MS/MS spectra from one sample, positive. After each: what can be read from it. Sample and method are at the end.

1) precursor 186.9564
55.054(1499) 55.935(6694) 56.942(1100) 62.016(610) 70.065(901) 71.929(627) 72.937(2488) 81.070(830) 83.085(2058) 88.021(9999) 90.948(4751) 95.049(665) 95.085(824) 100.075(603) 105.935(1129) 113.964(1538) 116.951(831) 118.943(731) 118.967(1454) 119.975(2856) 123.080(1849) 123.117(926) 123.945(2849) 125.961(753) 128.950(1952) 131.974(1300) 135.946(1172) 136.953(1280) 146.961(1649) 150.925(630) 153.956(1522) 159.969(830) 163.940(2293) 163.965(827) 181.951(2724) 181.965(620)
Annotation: Reads as inorganic or metal-containing ion. Confidence 0.80. Observed at 101 s.

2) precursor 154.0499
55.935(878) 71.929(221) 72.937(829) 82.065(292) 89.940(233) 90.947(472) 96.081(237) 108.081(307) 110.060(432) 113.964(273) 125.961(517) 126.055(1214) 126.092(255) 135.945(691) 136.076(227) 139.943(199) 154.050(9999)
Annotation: Ion C7H8NO3+, likely [M+H]+ of C7H7NO3; structure open. Observed at 101 s.

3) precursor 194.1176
54.025(381) 58.065(2350) [C3H8N+] 82.933(953) 107.049(2160) [C7H7O+] 115.078(505) 120.080(1019) [C8H10N+] 135.044(9350) [C8H7O2+] 141.970(1261) 142.978(915) 147.957(640) 148.075(559) [C9H10NO+] 149.059(1326) [C9H9O2+] 149.070(476) 170.973(2226) 194.117(9999) [C11H16NO2+ precursor]
Annotation: [M]+ of C11H16NO2; best candidate, uncertain: (4-carboxyphenyl)methyl-trimethylazanium, C[N+](C)(C)Cc1ccc(C(=O)O)cc1. Confidence 0.52. Observed at 102 s.
Candidates for C11H16NO2 [M]+, with the chance of each: (4-carboxyphenyl)methyl-trimethylazanium, C[N+](C)(C)Cc1ccc(C(=O)O)cc1 (0.52); (3-carboxyphenyl)methyl-trimethylazanium, C[N+](C)(C)Cc1cccc(C(=O)O)c1 (0.06); none of these (0.42)

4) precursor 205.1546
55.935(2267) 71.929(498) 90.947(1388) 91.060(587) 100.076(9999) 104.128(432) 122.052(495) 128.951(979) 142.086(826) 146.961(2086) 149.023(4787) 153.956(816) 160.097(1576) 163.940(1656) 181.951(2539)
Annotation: Best ion formula, uncertain: C9H21N2O3+. Some main peaks are unassigned, so the spectrum may be mixed. Observed at 103 s.

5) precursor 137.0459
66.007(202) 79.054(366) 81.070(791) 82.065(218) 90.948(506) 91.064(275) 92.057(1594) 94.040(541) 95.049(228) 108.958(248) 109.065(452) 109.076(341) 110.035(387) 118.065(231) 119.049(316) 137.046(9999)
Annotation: Composition C5H5N4O+; not identified further. This scan alone may not settle the call. Observed at 104 s.

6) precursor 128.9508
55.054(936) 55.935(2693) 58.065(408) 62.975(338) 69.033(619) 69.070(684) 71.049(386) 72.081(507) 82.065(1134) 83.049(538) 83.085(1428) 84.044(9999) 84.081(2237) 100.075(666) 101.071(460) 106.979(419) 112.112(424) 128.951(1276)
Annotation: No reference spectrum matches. Formula: undetermined. Observed at 108 s.

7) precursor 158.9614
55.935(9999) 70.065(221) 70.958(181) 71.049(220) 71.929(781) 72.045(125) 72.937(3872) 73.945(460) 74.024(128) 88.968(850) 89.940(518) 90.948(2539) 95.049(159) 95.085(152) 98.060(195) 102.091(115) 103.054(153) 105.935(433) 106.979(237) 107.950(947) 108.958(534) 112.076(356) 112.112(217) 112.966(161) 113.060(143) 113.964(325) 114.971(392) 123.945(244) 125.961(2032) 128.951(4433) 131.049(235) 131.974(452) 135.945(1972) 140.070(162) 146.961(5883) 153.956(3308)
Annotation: Reads as inorganic or metal-containing ion. Confidence 0.80. Observed at 108 s.

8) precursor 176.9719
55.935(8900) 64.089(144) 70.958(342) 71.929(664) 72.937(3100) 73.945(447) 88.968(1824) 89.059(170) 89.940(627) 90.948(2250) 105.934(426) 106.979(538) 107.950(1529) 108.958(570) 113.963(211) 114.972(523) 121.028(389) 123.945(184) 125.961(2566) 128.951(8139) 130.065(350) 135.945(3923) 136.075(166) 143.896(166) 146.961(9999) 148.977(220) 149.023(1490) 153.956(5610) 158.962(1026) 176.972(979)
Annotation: Reads as inorganic or metal-containing ion. Confidence 0.80. Observed at 109 s.

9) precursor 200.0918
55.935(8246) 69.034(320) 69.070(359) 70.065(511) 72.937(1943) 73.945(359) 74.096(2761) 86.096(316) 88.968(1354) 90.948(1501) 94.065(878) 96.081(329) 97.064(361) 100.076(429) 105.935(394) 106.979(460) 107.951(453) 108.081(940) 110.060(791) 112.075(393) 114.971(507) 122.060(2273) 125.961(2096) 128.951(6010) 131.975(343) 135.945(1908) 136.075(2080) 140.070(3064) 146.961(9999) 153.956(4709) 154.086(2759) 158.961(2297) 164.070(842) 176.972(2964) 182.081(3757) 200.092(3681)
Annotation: Composition C9H14NO4+; not identified further. This scan alone may not settle the call. Some main peaks are unassigned, so the spectrum may be mixed. Observed at 109 s.

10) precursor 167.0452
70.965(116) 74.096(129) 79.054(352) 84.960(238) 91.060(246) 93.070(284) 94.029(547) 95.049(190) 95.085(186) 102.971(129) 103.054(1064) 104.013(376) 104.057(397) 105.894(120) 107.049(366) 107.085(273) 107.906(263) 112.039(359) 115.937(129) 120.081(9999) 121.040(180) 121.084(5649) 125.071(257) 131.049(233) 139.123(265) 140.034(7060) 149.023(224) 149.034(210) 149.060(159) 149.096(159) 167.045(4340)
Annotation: Best ion formula, uncertain: C7H7N2O3+. Some main peaks are unassigned, so the spectrum may be mixed. Observed at 114 s.

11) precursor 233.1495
56.050(1738) [C3H6N+] 58.065(653) [C3H8N+] 69.070(399) 72.081(1062) [C4H10N+] 74.060(9999) [C3H8NO+] 84.044(484) [C4H6NO+] 86.096(3322) [C5H12N+] 96.127(313) 100.945(302) 119.942(292) 132.102(2069) [C6H14NO2+] 134.081(669) [C5H12NO3+] 174.821(341) 187.144(1946) [C9H19N2O2+] 215.139(450) [C10H19N2O3+] 233.150(2197) [C10H21N2O4+ precursor]
Annotation: Ion C10H21N2O4+, likely [M+H]+ of C10H20N2O4; structure open. Confidence 0.98. Observed at 116 s.
Candidates for C10H20N2O4 [M+H]+, with the chance of each: Threonylleucine, CC(C)CC(NC(=O)C(N)C(C)O)C(=O)O (0.30); Thr-Ile, CCC(C)C(NC(=O)C(N)C(C)O)C(=O)O (0.10); none of these (0.60)

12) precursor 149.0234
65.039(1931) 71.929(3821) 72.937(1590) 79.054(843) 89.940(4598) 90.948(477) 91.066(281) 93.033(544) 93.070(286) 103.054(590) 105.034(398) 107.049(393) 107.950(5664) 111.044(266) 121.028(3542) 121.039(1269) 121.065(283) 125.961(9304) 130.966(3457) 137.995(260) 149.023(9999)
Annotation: Best ion formula, uncertain: C8H5O3+. Possibly formed in the source. Observed at 117 s.

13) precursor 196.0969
55.054(295) 59.049(426) [C3H7O+] 80.049(901) [C5H6N+] 96.044(5561) [C5H6NO+] 106.065(350) 108.044(535) [C6H6NO+] 114.023(323) 119.049(2519) [C8H7O+] 131.974(319) 136.040(385) 136.076(9999) [C8H10NO+ tyrosine immonium] 137.060(5288) [C8H9O2+] 147.044(662) [C9H7O2+] 148.096(291) 149.961(335) 150.055(487) [C8H8NO2+] 150.091(444) [C9H12NO+] 163.971(350) 168.102(862) [C9H14NO2+] 172.976(306) 178.051(464) 179.070(2041) [C10H11O3+] 196.097(5234) [C10H14NO3+ precursor]
Annotation: [M+H]+ of C10H13NO3, probably Tyrosine methyl ester, COC(=O)C(N)Cc1ccc(O)cc1. Class: Carboxylic acids and derivatives. Confidence 0.85. Observed at 117 s.
Candidates for C10H13NO3 [M+H]+, with the chance of each: Tyrosine methyl ester, COC(=O)C(N)Cc1ccc(O)cc1 (0.85); none of these (0.15)

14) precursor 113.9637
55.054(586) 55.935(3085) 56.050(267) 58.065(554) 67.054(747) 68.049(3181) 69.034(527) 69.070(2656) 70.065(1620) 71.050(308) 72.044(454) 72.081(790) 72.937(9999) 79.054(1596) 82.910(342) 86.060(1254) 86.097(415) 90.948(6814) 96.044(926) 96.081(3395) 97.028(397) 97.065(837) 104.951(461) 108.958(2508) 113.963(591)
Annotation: Reads as iron adduct ion (FeC2H4NO+). Confidence 0.97. Observed at 120 s.

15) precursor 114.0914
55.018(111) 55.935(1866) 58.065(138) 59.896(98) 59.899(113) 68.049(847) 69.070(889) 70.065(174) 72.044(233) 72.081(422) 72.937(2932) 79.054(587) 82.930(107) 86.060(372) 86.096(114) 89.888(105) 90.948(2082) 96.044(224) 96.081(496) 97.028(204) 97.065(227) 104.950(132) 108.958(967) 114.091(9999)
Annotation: Ion C6H12NO+, likely [M+H]+ of C6H11NO; structure open. Observed at 126 s.

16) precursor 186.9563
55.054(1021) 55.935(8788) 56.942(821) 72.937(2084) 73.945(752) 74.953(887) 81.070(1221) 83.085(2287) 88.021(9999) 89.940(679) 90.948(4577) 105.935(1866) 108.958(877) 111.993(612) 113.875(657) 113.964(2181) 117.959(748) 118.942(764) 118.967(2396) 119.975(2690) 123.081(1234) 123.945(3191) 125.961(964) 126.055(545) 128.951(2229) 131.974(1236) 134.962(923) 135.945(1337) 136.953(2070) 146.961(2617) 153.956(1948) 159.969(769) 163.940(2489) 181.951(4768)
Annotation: Reads as inorganic or metal-containing ion. Confidence 0.80. Observed at 127 s.

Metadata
Source: Mus musculus
MS platform: Q Exactive
Material: feces
Extract: 70% methanol
Genotype: heterozygous Baat knockout
Dataset: BAAT knockout mouse metabolome
Keywords: Mouse, bile acid, BAAT
Accession: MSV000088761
